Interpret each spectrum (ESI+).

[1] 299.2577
282.279=100
81.070=77 "C6H9+"
95.086=70 "C7H11+"
71.086=69 "C5H11+"
57.070=62 "C4H9+"
83.086=57 "C6H11+"
69.070=51 "C5H9+"
97.101=47 "C7H13+"
109.101=39 "C8H13+"
123.117=34 "C9H15+"
Ion C18H35O3+, likely [M+H]+ of C18H34O3; structure open. Class: Fatty Acyls. RT = 304 s.
Candidates for C18H34O3 [M+H]+, with the chance of each: 9-Oxooctadecanoic acid, CCCCCCCCCC(=O)CCCCCCCC(=O)O (46%); 10-Oxooctadecanoic acid, CCCCCCCCC(=O)CCCCCCCCC(=O)O (5%); FA 18:1+1O, CCCCCCCCC1OC1CCCCCCCC(=O)O (4%); not listed (45%)

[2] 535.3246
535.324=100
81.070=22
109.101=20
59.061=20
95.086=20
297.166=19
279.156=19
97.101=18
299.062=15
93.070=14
By mass alone: 109.101 C8H13+, 97.101 C7H13+, 95.086 C7H11+, 93.070 C7H9+, 81.070 C6H9+, 59.061 C2H7N2+. No formula scored well. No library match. RT = 303 s

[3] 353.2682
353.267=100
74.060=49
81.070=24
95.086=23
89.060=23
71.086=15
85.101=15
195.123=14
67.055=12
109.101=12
By mass alone: 109.101 C8H13+, 95.086 C7H11+, 89.060 C4H9O2+, 85.101 C6H13+, 81.070 C6H9+, 74.060 C3H8NO+, 71.086 C5H11+, 67.055 C5H7+. Commonly read as 89.060 (polyethylene glycol unit), though other structures fit. No formula scored well. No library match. RT = 305 s

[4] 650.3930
177.164=100 "C13H21+"
149.096=35 "C10H13O+"
95.086=34 "C7H11+"
189.164=27 "C14H21+"
175.148=26 "C13H19+"
109.101=23 "C8H13+"
245.154=23 "C16H21O2+"
121.101=22 "C9H13+"
203.179=22 "C15H23+"
81.070=22 "C6H9+"
Ion C35H56NO10+, likely [M+NH4]+ of C35H52O10; structure open. RT = 305 s

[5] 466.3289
104.107=100 "C5H14NO+"
466.331=54 "precursor"
86.097=42 "C5H12N+"
184.074=34 "C5H15NO4P+"
125.000=26 "C2H6O4P+"
181.026=19 "C5H10O5P+"
95.086=12 "C7H11+"
240.100=12 "C8H19NO5P+"
81.070=10 "C6H9+"
69.070=8 "C5H9+"
Tentatively the lipid LPC O-15:1 (C23H48NO6P, [M+H]+). RT = 307 s

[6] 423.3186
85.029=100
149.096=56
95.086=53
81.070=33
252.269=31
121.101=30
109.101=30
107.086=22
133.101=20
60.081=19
By mass alone: 133.101 C10H13+, 121.101 C9H13+, 109.101 C8H13+, 107.086 C8H11+, 95.086 C7H11+, 85.029 C4H5O2+, 81.070 C6H9+, 60.081 C3H10N+. Commonly read as 85.029 (the acylcarnitine marker), though other structures fit. No formula scored well. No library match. RT = 305 s

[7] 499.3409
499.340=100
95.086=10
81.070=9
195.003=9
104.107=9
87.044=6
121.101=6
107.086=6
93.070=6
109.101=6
By mass alone: 121.101 C9H13+, 109.101 C8H13+, 107.086 C8H11+, 104.107 C5H14NO+, 95.086 C7H11+, 93.070 C7H9+, 87.044 C4H7O2+, 81.070 C6H9+. Commonly read as 104.107 (choline), though other structures fit. No formula scored well. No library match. RT = 303 s

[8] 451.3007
179.049=100
162.022=97 "C5H8NO3S+"
81.070=65 "C6H9+"
76.022=56 "C2H6NS+"
95.086=40 "C7H11+"
109.101=30 "C8H13+"
121.101=27 "C9H13+"
69.070=22 "C5H9+"
93.070=22 "C7H9+"
149.133=20 "C11H17+"
Ion C25H43N2O3S+, likely [M+H]+ of C25H42N2O3S; structure open. Class: Carboxylic acids and derivatives. RT = 307 s.
Candidates for C25H42N2O3S [M+H]+, with the chance of each: S-[(2E,6E,10E)-geranylgeranyl]-cysteinylglycine, CC(C)=CCCC(C)=CCCC(C)=CCCC(C)=CCSCC(N)C(=O)NCC(=O)O (47%); not listed (53%)

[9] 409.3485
169.026=100
113.000=59
95.086=52 "C7H11+"
409.348=50 "precursor"
135.081=49 "C9H11O+"
109.101=42 "C8H13+"
81.070=33 "C6H9+"
107.086=30 "C8H11+"
121.101=29 "C9H13+"
149.096=27 "C10H13O+"
Composition C29H45O+; not identified further. A better scan would help confirm this. RT = 306 s

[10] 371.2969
89.060=100
81.070=55 "C6H9+"
133.086=48
371.300=45
95.086=43 "C7H11+"
107.086=33 "C8H11+"
135.117=33 "C10H15+"
161.133=33 "C12H17+"
121.101=33 "C9H13+"
109.101=31 "C8H13+"
Ion C25H39O2+, likely [M+H-2H2O]+ of C25H42O4; structure open. Class: Steroids and steroid derivatives. RT = 307 s

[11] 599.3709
192.066=100 "C10H10NO3+"
146.060=47 "C9H8NO+"
174.055=33 "C10H8NO2+"
355.264=25 "C24H35O2+"
158.081=12 "C7H12NO3+"
140.069=9
193.069=8
356.268=7
95.086=5 "C7H11+"
81.070=4 "C6H9+"
Best ion formula, uncertain: C34H51N2O7+. RT = 303 s.
Candidates for C34H47NO7 [M+NH4]+, with the chance of each: CC(CCC(=O)O)C1CCC2C3C(O)CC4CC(OC(=O)CC5C(=O)Nc6ccccc65)CCC4(C)C3CC(O)C12C (in silico) (17%); not listed (83%)

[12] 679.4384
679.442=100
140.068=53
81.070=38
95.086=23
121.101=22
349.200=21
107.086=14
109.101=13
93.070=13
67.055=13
By mass alone: 121.101 C9H13+, 109.101 C8H13+, 107.086 C8H11+, 95.086 C7H11+, 93.070 C7H9+, 81.070 C6H9+, 67.055 C5H7+. No formula scored well. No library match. RT = 307 s

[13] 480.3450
104.107=100 "C5H14NO+"
149.096=33 "C10H13O+"
86.097=16 "C5H12N+"
184.074=15 "C5H15NO4P+"
480.348=11 "precursor"
125.000=7 "C2H6O4P+"
105.110=7
95.086=6 "C7H11+"
81.070=6 "C6H9+"
109.101=6 "C8H13+"
Probably LPC O-16:1, C24H50NO6P, as [M+H]+. RT = 303 s

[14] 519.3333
297.167=100
519.334=86 "precursor"
109.101=30 "C8H13+"
95.086=30 "C7H11+"
81.070=25 "C6H9+"
293.212=24 "C18H29O3+"
149.097=23 "C10H13O+"
107.086=21 "C8H11+"
298.171=18
121.101=18 "C9H13+"
Best ion formula, uncertain: C30H47O7+. Another ion of the same compound would help confirm this. RT = 304 s

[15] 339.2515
339.251=100 "precursor"
62.061=11
322.274=7
95.086=5 "C7H11+"
247.153=5
81.070=4 "C6H9+"
306.190=3
109.101=3 "C8H13+"
238.148=3
107.086=3 "C8H11+"
Composition C18H36NaO4+; not identified further. RT = 304 s

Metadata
Sample origin: Mus musculus
Mass spectrometer: Q Exactive
Preparation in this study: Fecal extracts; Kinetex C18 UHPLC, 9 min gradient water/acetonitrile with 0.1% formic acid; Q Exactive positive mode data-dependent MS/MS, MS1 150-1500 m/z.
Strain: C57BL/6N
Material: feces
Method: C18 UHPLC, Q Exactive, positive mode
Data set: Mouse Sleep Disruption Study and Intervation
Keywords: Sleep Disruption
